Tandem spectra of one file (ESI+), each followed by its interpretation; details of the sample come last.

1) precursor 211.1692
strong (>30%): 95.086 [C7H11+]
medium (5-30%): 67.055 [C5H7+] 69.071 [C5H9+] 81.071 [C6H9+] 93.070 [C7H9+] 107.086 [C8H11+] 109.102 [C8H13+] 135.117 [C10H15+ (C3H8O2 lost)] 175.148 [C13H19+ (2 H2O lost)] 211.169 [C13H23O2+ precursor]
-> Probably FA 13:1;O, C13H24O3, as [M+H-H2O]+. Estimated probability 0.72. Collision energy 27.5.

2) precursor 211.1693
strong (>30%): 95.086 [C7H11+] 109.102 [C8H13+] 135.117 [C10H15+ (C3H8O2 lost)] 155.034
medium (5-30%): 67.055 [C5H7+] 81.071 [C6H9+] 107.086 [C8H11+] 119.086 137.096 [C9H13O+ (C4H10O lost)] 175.148 [C13H19+ (2 H2O lost)]
-> Ion C13H23O2+, likely [M+H]+ of C13H22O2; structure open. Estimated probability 0.81. Collision energy 27.5.

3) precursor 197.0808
strong (>30%): 113.060 [C6H9O2+ (C4H4O2 lost)] 123.044 [C7H7O2+ (C3H6O2 lost)] 139.039 [C7H7O3+ (C3H6O lost)] 155.034 [C7H7O4+ (C3H6 lost)] 179.070 [C10H11O3+ (H2O lost)] 197.081 [C10H13O4+ precursor]
medium (5-30%): 71.050 [C4H7O+] 95.050 [C6H7O+] 150.969 151.075 [C9H11O2+ (CH2O2 lost)]
-> [M+H]+ of C10H12O4; a weak lead is 1-(2,4,6-trihydroxyphenyl)butan-1-one, CCCC(=O)c1c(O)cc(O)cc1O or something close to it. Estimated probability 0.51. Collision energy 27.5.
Chance of each structure for C10H12O4 [M+H]+: 1-(2,4,6-trihydroxyphenyl)butan-1-one, CCCC(=O)c1c(O)cc(O)cc1O 0.40; 2',4',5'-Trihydroxybutyrophenone, CCCC(=O)c1cc(O)c(O)cc1O 0.04; none of these 0.56

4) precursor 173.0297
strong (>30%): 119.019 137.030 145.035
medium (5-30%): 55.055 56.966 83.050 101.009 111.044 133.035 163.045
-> Precursor loses CO to 145.035. No formula scored well. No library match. Collision energy 27.5.

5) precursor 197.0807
strong (>30%): 151.039 [C8H7O3+ (C2H6O lost)]
medium (5-30%): 73.029 [C3H5O2+] 91.055 [C7H7+] 109.065 [C7H9O+ (C3H4O3 lost)] 125.060 [C7H9O2+ (C3H4O2 lost)] 137.060 [C8H9O2+ (C2H4O2 lost)] 141.055 [C7H9O3+ (C3H4O lost)] 149.071 150.969 179.070 [C10H11O3+ (H2O lost)]
-> [M+H]+ of C10H12O4; best candidate, uncertain: beta-Hydroxypropiovanillone, COc1cc(C(=O)CCO)ccc1O. Class: Organooxygen compounds. Estimated probability 0.60. Collision energy 27.5.
Chance of each structure for C10H12O4 [M+H]+: beta-Hydroxypropiovanillone, COc1cc(C(=O)CCO)ccc1O 0.60; none of these 0.40

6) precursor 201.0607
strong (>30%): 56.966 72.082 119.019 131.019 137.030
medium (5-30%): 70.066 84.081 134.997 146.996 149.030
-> No formula scored well. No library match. Collision energy 27.5.

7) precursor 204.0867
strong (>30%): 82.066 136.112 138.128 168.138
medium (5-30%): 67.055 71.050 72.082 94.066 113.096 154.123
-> Tentative composition C8H14NO5+. Some main peaks are unassigned, so the spectrum may be mixed. Collision energy 27.5.

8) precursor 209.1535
strong (>30%): 81.071 [C6H9+] 93.070 [C7H9+] 107.086 [C8H11+] 165.128 [C11H17O+ (C2H4O lost)] 181.086 191.143 [C13H19O+ (H2O lost)]
medium (5-30%): 91.055 [C7H7+] 121.065 [C8H9O+ (C5H12O lost)] 121.102 [C9H13+ (C4H8O2 lost)] 194.094
-> Ion C13H21O2+, likely [M+H]+ of C13H20O2; structure open. Estimated probability 0.72. Collision energy 27.5.

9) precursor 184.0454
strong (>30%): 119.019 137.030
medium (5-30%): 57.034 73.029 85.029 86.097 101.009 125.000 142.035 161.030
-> Precursor loses C2H2O to 142.035. No formula scored well. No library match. Collision energy 27.5.

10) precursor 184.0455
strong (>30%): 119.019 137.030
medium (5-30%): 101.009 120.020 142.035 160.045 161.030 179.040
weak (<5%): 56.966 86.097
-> Likely magnesium adduct ion: MgC6H10NO4+. Estimated probability 0.63. Collision energy 27.5.

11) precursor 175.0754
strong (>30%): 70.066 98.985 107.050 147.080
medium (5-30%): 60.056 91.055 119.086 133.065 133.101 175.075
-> Precursor loses CO to 147.080, C2H2O to 133.065. Fragments with one fitting formula: 119.086 C9H11+, 107.050 C7H7O+, 91.055 C7H7+. Commonly read as 91.055 (benzyl or tropylium), though other structures fit. No formula scored well. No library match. Collision energy 27.5.

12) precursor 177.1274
strong (>30%): 56.966 76.051 79.055 [C6H7+ (C6H10O lost)] 81.071 [C6H9+ (C6H8O lost)] 93.070 [C7H9+ (C5H8O lost)] 98.985 107.086 [C8H11+ (C4H6O lost)] 177.127 [C12H17O+ precursor]
medium (5-30%): 91.055 [C7H7+ (C5H10O lost)] 159.117 [C12H15+ (H2O lost)]
-> The ion is C12H17O+. Estimated probability 1.00. Collision energy 27.5.

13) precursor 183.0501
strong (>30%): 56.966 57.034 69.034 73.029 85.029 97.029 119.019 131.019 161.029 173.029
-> No formula scored well. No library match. Collision energy 27.5.

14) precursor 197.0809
strong (>30%): 151.039 [C8H7O3+ (C2H6O lost)]
medium (5-30%): 73.029 [C3H5O2+] 113.083 125.060 [C7H9O2+ (C3H4O2 lost)] 141.055 [C7H9O3+ (C3H4O lost)] 149.071 150.969 179.070 [C10H11O3+ (H2O lost)]
weak (<5%): 91.055 173.985
-> [M+H]+ of C10H12O4; best candidate, uncertain: beta-Hydroxypropiovanillone, COc1cc(C(=O)CCO)ccc1O. Class: Organooxygen compounds. Estimated probability 0.61. Collision energy 27.5.
Chance of each structure for C10H12O4 [M+H]+: beta-Hydroxypropiovanillone, COc1cc(C(=O)CCO)ccc1O 0.61; none of these 0.39

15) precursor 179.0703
strong (>30%): 91.055 [C7H7+ (C3H4O3 lost)] 119.049 [C8H7O+ (C2H4O2 lost)] 147.044 [C9H7O2+ (CH4O lost)]
medium (5-30%): 123.044 [C7H7O2+ (C3H4O lost)] 133.028 [C8H5O2+ (C2H6O lost)] 137.060 [C8H9O2+ (C2H2O lost)] 137.082 161.071 179.070 [C10H11O3+ precursor]
weak (<5%): 95.050 [C6H7O+ (C4H4O2 lost)]
-> [M+H]+ of C10H10O3; best candidate, uncertain: Methyl 4-hydroxycinnamate, COC(=O)C=Cc1ccc(O)cc1. Estimated probability 0.66. Collision energy 27.5.
Chance of each structure for C10H10O3 [M+H]+: Methyl 4-hydroxycinnamate, COC(=O)C=Cc1ccc(O)cc1 0.66; none of these 0.34

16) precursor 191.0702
strong (>30%): 115.055 [C9H7+ (C2H4O3 lost)] 117.070 [C9H9+ (C2H2O3 lost)] 123.044 [C7H7O2+ (C4H4O lost)] 131.049 [C9H7O+ (C2H4O2 lost)] 145.065 [C10H9O+ (CH2O2 lost)] 163.075 [C10H11O2+ (CO lost)] 191.070 [C11H11O3+ precursor]
medium (5-30%): 103.055 [C8H7+ (C3H4O3 lost)] 149.060 [C9H9O2+ (C2H2O lost)] 173.060 [C11H9O2+ (H2O lost)]
-> Tentative composition C11H11O3+. The call may need more than this one scan. Estimated probability 0.76. Collision energy 27.5.

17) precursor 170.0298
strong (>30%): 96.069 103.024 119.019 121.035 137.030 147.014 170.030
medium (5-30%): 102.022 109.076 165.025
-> No formula scored well. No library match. Collision energy 27.5.

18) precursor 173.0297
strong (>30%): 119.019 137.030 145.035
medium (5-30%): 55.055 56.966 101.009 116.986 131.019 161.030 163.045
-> Precursor loses CO to 145.035, C2H2O to 131.019. No formula scored well. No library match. Collision energy 27.5.

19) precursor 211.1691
strong (>30%): 67.055 [C5H7+] 81.071 [C6H9+] 95.086 [C7H11+] 107.086 [C8H11+] 109.102 [C8H13+] 135.117 [C10H15+ (C3H8O2 lost)]
medium (5-30%): 55.055 [C4H7+] 69.071 [C5H9+] 119.086 133.101 [C10H13+ (C3H10O2 lost)]
-> Ion C13H23O2+, likely [M+H]+ of C13H22O2; structure open. Estimated probability 0.81. Collision energy 27.5.

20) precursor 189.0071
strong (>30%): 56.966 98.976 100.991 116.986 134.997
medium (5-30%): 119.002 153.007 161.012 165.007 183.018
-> Likely calcium adduct ion: CaC5H9O5+. Estimated probability 0.92. Collision energy 27.5.

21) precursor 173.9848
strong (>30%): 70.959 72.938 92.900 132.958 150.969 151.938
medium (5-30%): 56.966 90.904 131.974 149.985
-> Reads as inorganic or metal-containing ion. Estimated probability 0.80. Collision energy 27.5.

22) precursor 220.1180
strong (>30%): 90.056 [C3H8NO2+] 158.118 [C8H16NO2+ (CH2O3 lost)] 205.159
medium (5-30%): 72.045 [C3H6NO+] 98.061 [C5H8NO+] 116.034 [C4H6NO3+ (*C(=O)NCCC(=O)O)] 124.076 [C7H10NO+ (C2H8O4 lost)] 184.097 [C9H14NO3+ (2 H2O lost)] 202.107 [C9H16NO4+ (H2O lost)] 220.118 [C9H18NO5+ precursor]
-> [M+H]+ of C9H17NO5, probably pantothenic acid, CC(C)(CO)C(O)C(=O)NCCC(=O)O. Estimated probability 0.78. Collision energy 27.5.
Chance of each structure for C9H17NO5 [M+H]+: pantothenic acid, CC(C)(CO)C(O)C(=O)NCCC(=O)O 0.78; 3-[(2,4-dihydroxy-4-methylpentanoyl)amino]propanoic acid, CC(C)(O)CC(O)C(=O)NCCC(=O)O 0.05; 3-[(3,5-dihydroxy-3-methylpentanoyl)amino]propanoic acid, CC(O)(CCO)CC(=O)NCCC(=O)O 0.03; none of these 0.14

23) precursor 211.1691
strong (>30%): 67.055 [C5H7+] 81.071 [C6H9+] 85.065 [C5H9O+] 95.086 [C7H11+] 109.065 [C7H9O+] 109.102 [C8H13+] 123.044 135.117 [C10H15+ (C3H8O2 lost)] 165.091 193.086
-> Ion C13H23O2+, likely [M+H]+ of C13H22O2; structure open. Estimated probability 0.80. Collision energy 27.5.

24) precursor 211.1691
strong (>30%): 67.055 [C5H7+] 81.071 [C6H9+] 95.086 [C7H11+] 109.102 [C8H13+] 135.117 [C10H15+ (C3H8O2 lost)]
medium (5-30%): 55.055 [C4H7+] 69.071 [C5H9+] 83.050 [C5H7O+] 107.086 [C8H11+] 119.086
-> Ion C13H23O2+, likely [M+H]+ of C13H22O2; structure open. Estimated probability 0.81. Collision energy 27.5.

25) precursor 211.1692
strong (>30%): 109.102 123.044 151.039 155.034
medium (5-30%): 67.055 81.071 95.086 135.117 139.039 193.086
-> The ion is C13H23O2+. Some main peaks are unassigned, so the spectrum may be mixed. Collision energy 27.5.

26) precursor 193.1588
strong (>30%): 67.055 [C5H7+] 95.086 [C7H11+ (C6H10O lost)] 99.081 [C6H11O+ (C7H10 lost)] 105.070 [C8H9+ (C5H12O lost)] 109.102 [C8H13+ (C5H8O lost)] 119.086 [C9H11+ (C4H10O lost)] 133.101 [C10H13+ (C3H8O lost)] 137.096 [C9H13O+ (C4H8 lost)] 175.148 [C13H19+ (H2O lost)] 193.159 [C13H21O+ precursor]
-> Ion C13H21O+, likely [M+H]+ of C13H20O; structure open. Estimated probability 0.75. Collision energy 27.5.
Chance of each structure for C13H20O [M+H]+: Ionone, CC(=O)C=CC1C(C)=CCCC1(C)C 0.13; pseudoionone, CC(=O)C=CC=C(C)CCC=C(C)C 0.13; Edulan II, CC1CC=C2C(C)(C)CC=CC2(C)O1 0.03; none of these 0.71

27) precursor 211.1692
strong (>30%): 67.055 [C5H7+] 81.071 [C6H9+] 95.086 [C7H11+] 109.102 [C8H13+] 135.117 [C10H15+ (C3H8O2 lost)] 155.034
medium (5-30%): 107.086 [C8H11+] 119.086 123.044 133.101 [C10H13+ (C3H10O2 lost)]
-> Ion C13H23O2+, likely [M+H]+ of C13H22O2; structure open. Estimated probability 0.80. Collision energy 27.5.

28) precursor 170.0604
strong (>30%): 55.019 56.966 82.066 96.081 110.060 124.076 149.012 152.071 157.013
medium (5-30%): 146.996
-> Fragments with one fitting formula: 96.081 C6H10N+. No formula scored well. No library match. Collision energy 27.5.

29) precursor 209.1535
strong (>30%): 95.050 [C6H7O+] 109.065 [C7H9O+]
medium (5-30%): 81.071 [C6H9+] 97.065 [C6H9O+] 107.086 [C8H11+] 109.101 [C8H13+] 121.101 [C9H13+ (C4H8O2 lost)] 133.101 [C10H13+ (C3H8O2 lost)] 153.091 [C9H13O2+ (C4H8 lost)] 209.153 [C13H21O2+ precursor]
-> Tentative composition C13H21O2+. The call may need more than this one scan. Estimated probability 0.80. Collision energy 27.5.

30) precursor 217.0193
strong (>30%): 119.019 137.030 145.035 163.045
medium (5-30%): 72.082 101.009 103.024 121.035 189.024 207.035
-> Precursor loses CO to 189.024. No formula scored well. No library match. Collision energy 27.5.

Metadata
Organism listed for the study: Indigofera bungeana
Mass spectrometer: Q Exactive
Data set: Reference metabolome of Indigofera bungeana, several tissues, redundant spectra removed
